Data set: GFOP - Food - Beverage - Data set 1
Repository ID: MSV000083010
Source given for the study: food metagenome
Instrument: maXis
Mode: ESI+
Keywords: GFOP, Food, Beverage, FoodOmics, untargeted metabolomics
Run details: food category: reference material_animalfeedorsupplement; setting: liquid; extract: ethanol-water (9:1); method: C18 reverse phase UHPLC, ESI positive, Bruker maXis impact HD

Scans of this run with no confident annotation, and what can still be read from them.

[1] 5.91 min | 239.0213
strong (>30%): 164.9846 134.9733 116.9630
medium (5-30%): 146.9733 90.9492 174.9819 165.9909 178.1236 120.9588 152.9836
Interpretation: Reads as inorganic or metal-containing ion. Confidence 0.80.

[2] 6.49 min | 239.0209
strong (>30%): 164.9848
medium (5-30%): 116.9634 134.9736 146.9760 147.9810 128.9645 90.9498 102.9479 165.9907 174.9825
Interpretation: Reads as inorganic or metal-containing ion. Confidence 0.80.

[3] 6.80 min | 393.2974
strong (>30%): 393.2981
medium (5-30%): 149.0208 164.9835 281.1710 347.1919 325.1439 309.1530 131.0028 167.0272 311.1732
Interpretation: Best ion formula, uncertain: C22H42NaO4+.

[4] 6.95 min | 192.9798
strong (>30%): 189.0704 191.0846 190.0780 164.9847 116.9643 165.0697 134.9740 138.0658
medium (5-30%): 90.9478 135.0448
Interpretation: Precursor loses CO to 164.9847. Formula: undetermined. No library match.

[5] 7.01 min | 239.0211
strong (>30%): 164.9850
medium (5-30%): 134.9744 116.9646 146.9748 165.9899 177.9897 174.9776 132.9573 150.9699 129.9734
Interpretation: Reads as inorganic or metal-containing ion. Confidence 0.80.

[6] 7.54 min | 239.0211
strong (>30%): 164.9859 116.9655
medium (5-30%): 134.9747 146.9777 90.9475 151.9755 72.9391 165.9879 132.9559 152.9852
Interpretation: Reads as inorganic or metal-containing ion. Confidence 0.80.

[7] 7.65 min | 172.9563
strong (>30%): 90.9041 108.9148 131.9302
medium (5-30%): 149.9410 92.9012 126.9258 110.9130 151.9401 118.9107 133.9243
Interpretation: Reads as inorganic or metal-containing ion. Confidence 0.80.

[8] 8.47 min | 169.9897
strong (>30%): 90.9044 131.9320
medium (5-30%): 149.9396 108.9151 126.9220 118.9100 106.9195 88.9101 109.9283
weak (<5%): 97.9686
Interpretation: Reads as inorganic or metal-containing ion. Confidence 0.80.

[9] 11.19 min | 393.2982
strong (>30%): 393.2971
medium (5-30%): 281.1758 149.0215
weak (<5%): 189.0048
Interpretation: [M+Na]+ of C22H42O4; a weak lead is Di(2-ethylhexyl) adipate, CCCCC(CC)COC(=O)CCCCC(=O)OCC(CC)CCCC or something close to it. Confidence 0.52.
Chance of each structure for C22H42O4 [M+Na]+: Di(2-ethylhexyl) adipate, CCCCC(CC)COC(=O)CCCCC(=O)OCC(CC)CCCC 48% | not listed 52%

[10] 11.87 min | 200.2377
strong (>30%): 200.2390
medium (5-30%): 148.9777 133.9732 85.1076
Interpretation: The ion is C13H30N+.

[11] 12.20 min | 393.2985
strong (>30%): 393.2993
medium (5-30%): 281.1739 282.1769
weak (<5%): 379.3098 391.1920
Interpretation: Likely Di(2-ethylhexyl) adipate, CCCCC(CC)COC(=O)CCCCC(=O)OCC(CC)CCCC or a close isomer (C22H42O4, [M+Na]+).

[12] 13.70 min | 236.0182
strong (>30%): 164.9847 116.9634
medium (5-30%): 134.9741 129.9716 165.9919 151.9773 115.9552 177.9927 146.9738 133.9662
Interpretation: Reads as inorganic or metal-containing ion. Confidence 0.80.
